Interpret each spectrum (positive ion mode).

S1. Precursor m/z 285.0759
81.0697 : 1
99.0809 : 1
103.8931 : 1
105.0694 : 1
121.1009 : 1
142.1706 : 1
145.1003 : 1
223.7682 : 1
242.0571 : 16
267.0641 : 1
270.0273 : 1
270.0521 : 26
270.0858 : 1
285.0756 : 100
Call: Tentatively Acacetin, COc1ccc(-c2cc(=O)c3c(O)cc(O)cc3o2)cc1 or a related isomer (C16H12O5, [M+H]+). Eluted at 11.3 min.
Assigned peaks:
- 242.0571 C14H10O4+•
- 270.0521 C15H10O5+•
- 285.0756 C16H13O5+ precursor
Ranked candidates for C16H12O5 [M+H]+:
- Acacetin, COc1ccc(-c2cc(=O)c3c(O)cc(O)cc3o2)cc1, p=0.21
- Genkwanin, COc1cc(O)c2c(=O)cc(-c3ccc(O)cc3)oc2c1, p=0.08
- something else, p=0.71

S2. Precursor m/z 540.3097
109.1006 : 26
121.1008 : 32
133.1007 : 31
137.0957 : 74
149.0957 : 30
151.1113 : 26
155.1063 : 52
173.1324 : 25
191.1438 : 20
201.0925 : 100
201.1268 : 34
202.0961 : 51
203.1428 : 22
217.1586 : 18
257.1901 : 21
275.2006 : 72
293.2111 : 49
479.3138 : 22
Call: Low-mass fragments fit 155.1063 C9H15O2+, 151.1113 C10H15O+, 149.0957 C10H13O+, 137.0957 C9H13O+, 133.1007 C10H13+, 121.1008 C9H13+, 109.1006 C8H13+. No formula scored well. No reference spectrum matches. Eluted at 11.2 min.

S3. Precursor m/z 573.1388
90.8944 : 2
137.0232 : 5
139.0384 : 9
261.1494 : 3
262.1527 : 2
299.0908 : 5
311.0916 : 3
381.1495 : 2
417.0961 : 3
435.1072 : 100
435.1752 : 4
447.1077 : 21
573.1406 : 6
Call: Tentative composition C31H25O11+. This scan alone may not settle the call. Eluted at 11.2 min.
Assigned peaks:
- 137.0232 C7H5O3+
- 139.0384 C7H7O3+
- 299.0908 C17H15O5+
- 435.1072 C24H19O8+ (loss of C7H6O3)
- 573.1406 C31H25O11+ precursor

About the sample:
Organism or sample type: Sorghum bicolor
MS platform: Orbitrap Fusion
Study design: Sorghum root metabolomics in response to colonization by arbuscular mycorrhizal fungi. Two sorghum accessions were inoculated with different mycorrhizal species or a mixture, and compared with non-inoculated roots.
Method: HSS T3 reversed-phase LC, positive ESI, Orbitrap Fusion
Material: root
Strain: accession PI29
Dataset: Sorghum Root Metabolomics
